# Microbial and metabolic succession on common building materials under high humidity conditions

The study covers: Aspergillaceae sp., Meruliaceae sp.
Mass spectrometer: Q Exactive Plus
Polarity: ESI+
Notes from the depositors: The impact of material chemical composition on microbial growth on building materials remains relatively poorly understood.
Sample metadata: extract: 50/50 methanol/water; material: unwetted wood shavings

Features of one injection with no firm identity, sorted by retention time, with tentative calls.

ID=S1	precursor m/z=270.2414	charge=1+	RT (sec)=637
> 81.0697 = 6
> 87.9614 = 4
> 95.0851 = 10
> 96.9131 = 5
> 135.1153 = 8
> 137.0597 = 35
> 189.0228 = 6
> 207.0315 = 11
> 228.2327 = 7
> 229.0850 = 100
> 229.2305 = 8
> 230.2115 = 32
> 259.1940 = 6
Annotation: Low-mass fragments fit 95.0851 C7H11+, 81.0697 C6H9+.

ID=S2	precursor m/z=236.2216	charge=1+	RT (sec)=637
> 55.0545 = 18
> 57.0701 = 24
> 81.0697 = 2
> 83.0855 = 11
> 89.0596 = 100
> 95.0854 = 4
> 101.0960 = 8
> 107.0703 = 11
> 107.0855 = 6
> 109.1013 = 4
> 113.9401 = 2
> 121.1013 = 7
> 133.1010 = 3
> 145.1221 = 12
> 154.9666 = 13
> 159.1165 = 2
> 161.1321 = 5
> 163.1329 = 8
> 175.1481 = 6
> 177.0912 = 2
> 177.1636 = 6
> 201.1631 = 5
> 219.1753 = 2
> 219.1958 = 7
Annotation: [M+NH4]+ of C12H26O3, probably 1-[2-(2-butoxyethoxy)ethoxy]butane, CCCCOCCOCCOCCCC. Likely class: Organooxygen compounds.
Ranked candidates for C12H26O3 [M+NH4]+: 1-[2-(2-butoxyethoxy)ethoxy]butane, CCCCOCCOCCOCCCC (0.74); not listed (0.26)

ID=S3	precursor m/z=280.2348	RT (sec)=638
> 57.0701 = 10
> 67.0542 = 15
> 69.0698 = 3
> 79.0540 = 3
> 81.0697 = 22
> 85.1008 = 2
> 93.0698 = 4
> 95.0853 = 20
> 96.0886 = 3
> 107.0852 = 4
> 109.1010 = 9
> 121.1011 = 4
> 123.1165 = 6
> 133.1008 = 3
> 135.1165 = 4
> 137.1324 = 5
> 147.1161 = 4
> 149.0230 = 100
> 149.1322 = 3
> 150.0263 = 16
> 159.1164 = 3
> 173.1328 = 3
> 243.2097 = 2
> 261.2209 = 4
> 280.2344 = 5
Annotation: The ion is C18H31O2+. The selected precursor is its M+1 isotope peak.

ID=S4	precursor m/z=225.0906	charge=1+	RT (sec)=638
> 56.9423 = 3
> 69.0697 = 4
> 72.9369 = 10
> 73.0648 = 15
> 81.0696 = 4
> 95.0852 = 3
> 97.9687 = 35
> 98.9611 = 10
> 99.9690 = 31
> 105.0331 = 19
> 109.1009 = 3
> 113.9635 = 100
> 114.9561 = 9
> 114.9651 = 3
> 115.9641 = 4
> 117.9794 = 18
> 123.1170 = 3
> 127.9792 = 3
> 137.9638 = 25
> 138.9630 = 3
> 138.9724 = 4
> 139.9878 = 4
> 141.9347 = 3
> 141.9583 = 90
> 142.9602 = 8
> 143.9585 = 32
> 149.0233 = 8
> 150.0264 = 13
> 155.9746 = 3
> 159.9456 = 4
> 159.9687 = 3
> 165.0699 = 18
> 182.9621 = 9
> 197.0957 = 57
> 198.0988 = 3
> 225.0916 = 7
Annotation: Best ion formula, uncertain: C15H13O2+. A better scan would help confirm this. Some main peaks are unassigned, so the spectrum may be mixed.

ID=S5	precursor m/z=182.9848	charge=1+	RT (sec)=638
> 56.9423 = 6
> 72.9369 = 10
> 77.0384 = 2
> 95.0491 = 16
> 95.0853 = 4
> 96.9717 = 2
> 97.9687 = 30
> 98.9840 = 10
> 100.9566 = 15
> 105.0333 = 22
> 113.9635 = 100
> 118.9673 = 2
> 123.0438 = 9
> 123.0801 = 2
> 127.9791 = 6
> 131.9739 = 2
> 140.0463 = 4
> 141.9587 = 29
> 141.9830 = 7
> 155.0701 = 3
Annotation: Likely inorganic or metal-containing ion.

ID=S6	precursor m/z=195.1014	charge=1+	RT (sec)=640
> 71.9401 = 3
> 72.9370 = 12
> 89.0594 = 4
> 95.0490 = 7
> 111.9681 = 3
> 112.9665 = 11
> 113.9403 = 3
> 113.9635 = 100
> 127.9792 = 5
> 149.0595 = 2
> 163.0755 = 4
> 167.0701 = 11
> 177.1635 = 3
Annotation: Ion C11H15O3+, likely [M+H]+ of C11H14O3; structure open. Some main peaks are unassigned, so the spectrum may be mixed.

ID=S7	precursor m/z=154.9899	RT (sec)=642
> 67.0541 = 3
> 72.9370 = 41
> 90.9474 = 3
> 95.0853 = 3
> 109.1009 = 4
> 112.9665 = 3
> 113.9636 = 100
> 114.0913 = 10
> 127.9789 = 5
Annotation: Likely inorganic or metal-containing ion.

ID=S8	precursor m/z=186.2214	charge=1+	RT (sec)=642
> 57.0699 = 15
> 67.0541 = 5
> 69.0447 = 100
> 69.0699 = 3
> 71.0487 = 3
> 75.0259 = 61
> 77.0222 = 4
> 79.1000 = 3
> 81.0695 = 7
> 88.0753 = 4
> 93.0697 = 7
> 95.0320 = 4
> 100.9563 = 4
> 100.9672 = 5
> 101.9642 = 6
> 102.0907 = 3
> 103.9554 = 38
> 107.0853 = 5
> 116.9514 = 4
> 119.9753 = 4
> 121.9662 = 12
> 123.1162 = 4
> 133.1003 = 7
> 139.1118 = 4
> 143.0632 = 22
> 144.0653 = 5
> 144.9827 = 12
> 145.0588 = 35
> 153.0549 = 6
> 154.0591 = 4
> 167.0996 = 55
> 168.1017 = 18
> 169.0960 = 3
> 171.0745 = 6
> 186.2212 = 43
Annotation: The ion is C12H28N+. A better scan would help confirm this. Some main peaks are unassigned, so the spectrum may be mixed.
